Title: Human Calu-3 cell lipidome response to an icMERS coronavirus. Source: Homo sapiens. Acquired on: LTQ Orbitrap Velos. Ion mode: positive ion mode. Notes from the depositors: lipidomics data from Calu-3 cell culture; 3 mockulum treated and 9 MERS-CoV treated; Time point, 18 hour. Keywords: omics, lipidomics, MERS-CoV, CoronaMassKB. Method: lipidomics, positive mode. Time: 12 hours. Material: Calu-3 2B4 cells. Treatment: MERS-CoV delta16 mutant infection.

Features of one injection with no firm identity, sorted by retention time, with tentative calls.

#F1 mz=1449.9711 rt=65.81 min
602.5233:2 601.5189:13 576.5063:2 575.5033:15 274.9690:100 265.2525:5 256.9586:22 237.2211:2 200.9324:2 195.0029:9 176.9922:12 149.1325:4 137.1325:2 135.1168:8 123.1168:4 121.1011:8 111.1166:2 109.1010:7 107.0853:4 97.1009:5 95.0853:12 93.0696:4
Tentative composition C79H144NaO17P2+. Estimated probability 0.64.
Peak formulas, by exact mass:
- 274.9690 C3H10NaO9P2+
- 265.2525 C18H33O+
- 256.9586 C3H8NaO8P2+
- 195.0029 C3H9NaO6P+
- 176.9922 C3H7NaO5P+
- 149.1325 C11H17+
- 135.1168 C10H15+
- 121.1011 C9H13+
- 109.1010 C8H13+
- 97.1009 C7H13+
- 95.0853 C7H11+

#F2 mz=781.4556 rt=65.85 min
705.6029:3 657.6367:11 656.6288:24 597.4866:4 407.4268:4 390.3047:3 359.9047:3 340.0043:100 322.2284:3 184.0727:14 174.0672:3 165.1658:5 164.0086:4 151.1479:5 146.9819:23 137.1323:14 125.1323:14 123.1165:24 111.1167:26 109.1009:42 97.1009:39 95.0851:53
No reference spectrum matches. No confident formula. Low-mass fragments fit 151.1479 C11H19+, 137.1323 C10H17+, 125.1323 C9H17+, 123.1165 C9H15+, 111.1167 C8H15+, 109.1009 C8H13+, 97.1009 C7H13+, 95.0851 C7H11+.

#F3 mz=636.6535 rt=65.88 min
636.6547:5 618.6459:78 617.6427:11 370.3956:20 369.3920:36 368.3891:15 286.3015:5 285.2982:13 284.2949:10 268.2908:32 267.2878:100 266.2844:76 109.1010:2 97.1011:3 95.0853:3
Tentative composition C42H84NO2+. What was isolated is the M+2 isotope of that ion.

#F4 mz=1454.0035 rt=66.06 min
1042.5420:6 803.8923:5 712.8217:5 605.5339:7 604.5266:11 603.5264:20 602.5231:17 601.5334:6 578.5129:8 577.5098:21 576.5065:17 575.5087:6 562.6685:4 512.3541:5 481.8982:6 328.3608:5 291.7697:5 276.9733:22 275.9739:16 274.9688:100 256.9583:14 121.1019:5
Tentative composition C81H147O17P2+. Another ion of the same compound would help confirm this.

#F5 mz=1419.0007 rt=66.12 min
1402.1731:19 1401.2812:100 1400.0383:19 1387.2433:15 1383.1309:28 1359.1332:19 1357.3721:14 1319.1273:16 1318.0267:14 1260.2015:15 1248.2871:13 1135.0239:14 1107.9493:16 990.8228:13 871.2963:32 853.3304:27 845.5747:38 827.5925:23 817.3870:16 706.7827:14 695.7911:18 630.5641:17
Tentative composition C77H146NO17P2+. Much of the strong signal is not assigned to this ion.

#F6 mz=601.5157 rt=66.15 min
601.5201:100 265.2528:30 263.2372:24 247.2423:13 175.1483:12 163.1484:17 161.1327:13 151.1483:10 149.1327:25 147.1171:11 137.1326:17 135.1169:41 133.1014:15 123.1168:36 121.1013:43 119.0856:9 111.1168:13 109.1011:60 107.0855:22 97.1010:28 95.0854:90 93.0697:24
Ion C39H69O4+, likely [M+H-H2O]+ of C39H70O5; structure open. Estimated probability 0.84.
Peak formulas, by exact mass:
- 601.5201 C39H69O4+ (precursor)
- 265.2528 C18H33O+
- 263.2372 C18H31O+
- 247.2423 C18H31+
- 175.1483 C13H19+
- 163.1484 C12H19+
- 161.1327 C12H17+
- 151.1483 C11H19+
- 149.1327 C11H17+
- 147.1171 C11H15+
- 137.1326 C10H17+
- 135.1169 C10H15+
- 133.1014 C10H13+
- 123.1168 C9H15+
- 121.1013 C9H13+
- 119.0856 C9H11+
- 111.1168 C8H15+
- 109.1011 C8H13+
- 107.0855 C8H11+
- 97.1010 C7H13+
- 95.0854 C7H11+
- 93.0697 C7H9+

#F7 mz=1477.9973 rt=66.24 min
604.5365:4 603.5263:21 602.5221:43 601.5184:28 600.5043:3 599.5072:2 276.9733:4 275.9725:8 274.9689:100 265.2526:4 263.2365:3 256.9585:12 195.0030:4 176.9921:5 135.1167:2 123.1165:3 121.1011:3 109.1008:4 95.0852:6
A weak lead: CL 72:5, C81H148O17P2, [M+Na]+. Estimated probability 0.56.
Peak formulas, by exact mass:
- 274.9689 C3H10NaO9P2+
- 265.2526 C18H33O+
- 256.9585 C3H8NaO8P2+
- 195.0030 C3H9NaO6P+
- 176.9921 C3H7NaO5P+
- 109.1008 C8H13+
- 95.0852 C7H11+

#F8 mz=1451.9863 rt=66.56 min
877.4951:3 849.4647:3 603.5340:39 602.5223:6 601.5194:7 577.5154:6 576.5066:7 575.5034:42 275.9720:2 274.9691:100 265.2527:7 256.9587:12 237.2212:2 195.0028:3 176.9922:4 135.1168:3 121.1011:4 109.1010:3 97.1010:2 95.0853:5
Ion C79H146NaO17P2+, likely [M+Na]+ of C79H146O17P2; structure open. Class: Glycerophospholipids. Estimated probability 0.78.
Peak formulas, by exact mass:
- 274.9691 C3H10NaO9P2+
- 265.2527 C18H33O+
- 256.9587 C3H8NaO8P2+
- 95.0853 C7H11+

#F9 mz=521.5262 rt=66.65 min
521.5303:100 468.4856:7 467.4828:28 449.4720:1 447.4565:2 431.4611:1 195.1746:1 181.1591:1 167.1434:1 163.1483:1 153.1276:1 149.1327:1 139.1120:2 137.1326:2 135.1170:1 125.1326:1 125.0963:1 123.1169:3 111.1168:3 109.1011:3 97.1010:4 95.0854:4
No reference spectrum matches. Formula candidates: C35H69O2+ (score 0.84, explains 92%). Under C35H69O2+: peaks explained: 467.4828 C31H63O2+, 449.4720 C31H61O+, 447.4565 C31H59O+, 167.1434 C11H19O+, 163.1483 C12H19+, 153.1276 C10H17O+, 149.1327 C11H17+, 139.1120 C9H15O+, 137.1326 C10H17+, 135.1170 C10H15+, 125.1326 C9H17+, 123.1169 C9H15+, 111.1168 C8H15+, 109.1011 C8H13+, 97.1010 C7H13+, 95.0854 C7H11+.

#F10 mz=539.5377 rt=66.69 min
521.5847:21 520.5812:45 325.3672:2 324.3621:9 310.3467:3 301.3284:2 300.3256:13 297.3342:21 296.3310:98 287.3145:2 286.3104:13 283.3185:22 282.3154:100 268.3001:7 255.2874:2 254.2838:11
Composition C35H71O3+; not identified further. This scan alone may not settle the call.

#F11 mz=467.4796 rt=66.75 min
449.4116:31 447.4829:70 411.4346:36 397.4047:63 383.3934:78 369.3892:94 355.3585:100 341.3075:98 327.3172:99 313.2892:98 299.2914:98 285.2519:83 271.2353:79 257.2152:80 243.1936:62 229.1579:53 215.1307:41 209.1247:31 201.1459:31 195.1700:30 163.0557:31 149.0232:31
Tentative composition C31H63O2+. This scan alone may not settle the call. Much of the strong signal is not assigned to this ion.

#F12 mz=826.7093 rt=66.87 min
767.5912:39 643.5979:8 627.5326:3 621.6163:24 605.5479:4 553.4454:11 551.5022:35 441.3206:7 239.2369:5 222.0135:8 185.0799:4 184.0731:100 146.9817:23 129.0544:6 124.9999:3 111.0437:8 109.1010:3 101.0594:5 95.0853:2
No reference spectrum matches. No confident formula. Low-mass fragments fit 129.0544 C6H9O3+, 111.0437 C6H7O2+.

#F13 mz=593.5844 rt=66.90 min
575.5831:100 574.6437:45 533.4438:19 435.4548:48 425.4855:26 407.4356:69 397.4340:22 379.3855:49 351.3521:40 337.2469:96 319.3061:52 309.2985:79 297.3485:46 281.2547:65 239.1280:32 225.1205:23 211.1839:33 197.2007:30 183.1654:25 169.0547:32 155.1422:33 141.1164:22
Tentative composition C39H77O3+. This scan alone may not settle the call.

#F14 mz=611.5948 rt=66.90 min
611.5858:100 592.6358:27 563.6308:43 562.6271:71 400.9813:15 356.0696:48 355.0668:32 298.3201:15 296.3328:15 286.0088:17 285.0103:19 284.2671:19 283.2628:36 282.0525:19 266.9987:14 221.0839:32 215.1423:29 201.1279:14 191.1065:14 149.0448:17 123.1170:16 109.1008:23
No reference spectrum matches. No confident formula. Low-mass fragments fit 123.1170 C9H15+, 109.1008 C8H13+.

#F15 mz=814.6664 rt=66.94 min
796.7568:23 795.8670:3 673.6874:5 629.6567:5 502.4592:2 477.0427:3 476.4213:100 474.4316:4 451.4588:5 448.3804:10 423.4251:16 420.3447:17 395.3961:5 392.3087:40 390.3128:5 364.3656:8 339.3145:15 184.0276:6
Composition C47H93NO7P+; not identified further. Class: Glycerophospholipids. This scan alone may not settle the call. Estimated probability 0.95.
Peak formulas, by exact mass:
- 673.6874 C46H89O2+
- 629.6567 C44H85O+
- 476.4213 C27H59NO3P+
- 390.3128 C21H45NO3P+

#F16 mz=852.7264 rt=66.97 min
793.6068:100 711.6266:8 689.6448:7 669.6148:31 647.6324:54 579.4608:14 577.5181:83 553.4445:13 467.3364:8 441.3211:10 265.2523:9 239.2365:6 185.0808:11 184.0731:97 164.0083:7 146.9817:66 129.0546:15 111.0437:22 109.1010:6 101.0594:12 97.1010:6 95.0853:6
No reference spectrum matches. No confident formula. Low-mass fragments fit 129.0546 C6H9O3+, 111.0437 C6H7O2+, 109.1010 C8H13+, 97.1010 C7H13+, 95.0853 C7H11+.

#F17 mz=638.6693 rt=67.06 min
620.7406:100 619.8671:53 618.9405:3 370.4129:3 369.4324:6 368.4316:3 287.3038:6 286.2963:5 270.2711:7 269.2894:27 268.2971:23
Likely inorganic or metal-containing ion. Estimated probability 0.80.

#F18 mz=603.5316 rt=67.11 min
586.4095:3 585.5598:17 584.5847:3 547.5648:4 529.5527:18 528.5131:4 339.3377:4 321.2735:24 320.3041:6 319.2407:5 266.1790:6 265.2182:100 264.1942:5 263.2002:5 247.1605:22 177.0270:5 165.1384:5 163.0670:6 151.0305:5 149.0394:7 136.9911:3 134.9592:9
Tentative composition C39H71O4+.

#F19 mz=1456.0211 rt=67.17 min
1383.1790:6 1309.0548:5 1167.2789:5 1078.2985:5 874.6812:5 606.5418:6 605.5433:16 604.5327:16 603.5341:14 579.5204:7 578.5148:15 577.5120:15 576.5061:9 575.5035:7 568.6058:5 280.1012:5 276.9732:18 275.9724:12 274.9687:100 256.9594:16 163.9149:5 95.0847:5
Tentative composition C81H149O17P2+. Another ion of the same compound would help confirm this.

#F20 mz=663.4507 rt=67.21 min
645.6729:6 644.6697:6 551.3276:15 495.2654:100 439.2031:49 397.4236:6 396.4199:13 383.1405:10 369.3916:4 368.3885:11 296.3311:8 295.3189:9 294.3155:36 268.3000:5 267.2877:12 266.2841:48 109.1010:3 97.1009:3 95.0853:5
Ion C42H64O4P+, likely [M+H]+ of C42H63O4P; structure open. Estimated probability 0.87.
Peak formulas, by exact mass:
- 551.3276 C34H48O4P+
- 495.2654 C30H40O4P+
- 439.2031 C26H32O4P+
- 383.1405 C22H24O4P+
- 95.0853 C7H11+
Candidates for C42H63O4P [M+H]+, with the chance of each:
- Tris(2,4-di-tert-butylphenyl)phosphate, CC(C)(C)c1ccc(OP(=O)(Oc2ccc(C(C)(C)C)cc2C(C)(C)C)Oc2ccc(C(C)(C)C)cc2C(C)(C)C)c(C(C)(C)C)c1 (0.23)
- tris(2,5-ditert-butylphenyl) phosphate, CC(C)(C)c1ccc(C(C)(C)C)c(OP(=O)(Oc2cc(C(C)(C)C)ccc2C(C)(C)C)Oc2cc(C(C)(C)C)ccc2C(C)(C)C)c1 (0.03)
- not listed (0.74)

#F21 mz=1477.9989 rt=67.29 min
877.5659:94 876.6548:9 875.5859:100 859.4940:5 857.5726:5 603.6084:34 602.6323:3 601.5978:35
Tentative composition C81H148NaO17P2+. This scan alone may not settle the call. Much of the strong signal is not assigned to this ion.

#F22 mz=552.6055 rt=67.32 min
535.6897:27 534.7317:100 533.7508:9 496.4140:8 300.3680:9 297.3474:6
Likely inorganic or metal-containing ion. Estimated probability 0.80.
